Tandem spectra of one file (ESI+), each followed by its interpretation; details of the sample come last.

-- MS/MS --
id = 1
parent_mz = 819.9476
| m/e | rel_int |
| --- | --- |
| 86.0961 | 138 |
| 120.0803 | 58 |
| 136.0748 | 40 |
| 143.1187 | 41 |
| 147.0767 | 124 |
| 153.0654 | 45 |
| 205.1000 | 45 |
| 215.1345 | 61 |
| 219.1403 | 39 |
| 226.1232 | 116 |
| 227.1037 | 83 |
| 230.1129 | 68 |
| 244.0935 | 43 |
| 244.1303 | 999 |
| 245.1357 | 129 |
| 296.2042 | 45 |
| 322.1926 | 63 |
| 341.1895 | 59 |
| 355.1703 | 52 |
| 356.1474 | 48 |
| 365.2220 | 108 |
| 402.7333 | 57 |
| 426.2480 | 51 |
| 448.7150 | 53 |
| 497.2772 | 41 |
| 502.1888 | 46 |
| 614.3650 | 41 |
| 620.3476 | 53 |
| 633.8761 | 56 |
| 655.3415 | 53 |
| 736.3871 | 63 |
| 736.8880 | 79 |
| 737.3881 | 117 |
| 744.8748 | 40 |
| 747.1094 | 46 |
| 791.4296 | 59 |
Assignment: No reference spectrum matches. Formula: undetermined. Fragments with one fitting formula: 147.0767 C5H11N2O3+, 120.0803 C8H10N+, 86.0961 C5H12N+. RT = 3.2 min

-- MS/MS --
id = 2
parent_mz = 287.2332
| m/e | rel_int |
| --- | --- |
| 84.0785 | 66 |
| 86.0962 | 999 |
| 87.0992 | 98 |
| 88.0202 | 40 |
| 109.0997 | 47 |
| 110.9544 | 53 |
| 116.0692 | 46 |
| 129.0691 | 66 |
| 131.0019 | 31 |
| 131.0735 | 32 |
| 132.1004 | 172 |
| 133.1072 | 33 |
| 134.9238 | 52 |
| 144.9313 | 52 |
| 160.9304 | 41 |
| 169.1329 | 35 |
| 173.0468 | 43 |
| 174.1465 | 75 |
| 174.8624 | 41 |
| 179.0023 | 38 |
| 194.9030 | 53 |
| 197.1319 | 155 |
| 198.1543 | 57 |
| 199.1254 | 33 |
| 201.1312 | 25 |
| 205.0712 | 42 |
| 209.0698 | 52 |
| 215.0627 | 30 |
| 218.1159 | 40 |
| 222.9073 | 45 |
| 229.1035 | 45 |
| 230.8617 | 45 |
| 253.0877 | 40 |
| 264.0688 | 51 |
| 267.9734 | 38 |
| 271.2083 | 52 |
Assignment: C15H31N2O3+; most likely C15H30N2O3 as [M+H]+. No structure assigned. RT = 3.2 min.
Ranked candidates for C15H30N2O3 [M+H]+: CCC(C)C(NC(=O)NC(C)CCCC(C)C)C(=O)O 30%; 4-methyl-2-(octan-2-ylcarbamoylamino)pentanoic acid, CCCCCCC(C)NC(=O)NC(CC(C)C)C(=O)O 12%; 4-methyl-2-(octylcarbamoylamino)pentanoic acid, CCCCCCCCNC(=O)NC(CC(C)C)C(=O)O 7%; 2-(2-ethylhexylcarbamoylamino)-4-methylpentanoic acid, CCCCC(CC)CNC(=O)NC(CC(C)C)C(=O)O 3%; none of these 48%
Peak formulas, by exact mass: m/z 129.0691 C10H9+; m/z 86.0962 C5H12N+

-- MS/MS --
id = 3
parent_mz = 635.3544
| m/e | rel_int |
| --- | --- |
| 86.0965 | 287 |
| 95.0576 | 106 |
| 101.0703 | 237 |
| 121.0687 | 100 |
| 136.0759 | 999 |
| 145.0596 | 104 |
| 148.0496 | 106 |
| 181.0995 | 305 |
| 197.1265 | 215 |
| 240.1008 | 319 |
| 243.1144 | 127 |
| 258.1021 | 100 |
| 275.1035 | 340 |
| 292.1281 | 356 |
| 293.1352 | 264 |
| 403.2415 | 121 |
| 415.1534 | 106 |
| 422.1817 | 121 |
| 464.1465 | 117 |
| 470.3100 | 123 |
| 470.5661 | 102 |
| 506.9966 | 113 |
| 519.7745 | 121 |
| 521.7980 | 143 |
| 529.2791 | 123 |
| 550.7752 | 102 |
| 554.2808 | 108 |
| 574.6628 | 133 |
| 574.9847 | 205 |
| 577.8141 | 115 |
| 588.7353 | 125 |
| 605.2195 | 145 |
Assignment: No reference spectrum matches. Formula: undetermined. Fragments with one fitting formula: 136.0759 C8H10NO+, 101.0703 C4H9N2O+, 86.0965 C5H12N+. RT = 3.4 min

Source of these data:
Species: Cutibacterium acnes
Mass spectrometer: maXis
Sample metadata: strain: Propionibacterium acnes HL063PA1; time: 72 h anaerobic incubation; medium: fecal culture medium with bile salts; material: bacterial culture; method: polar C18 reverse phase, positive ESI, maXis Q-ToF; extract: methanol
Study: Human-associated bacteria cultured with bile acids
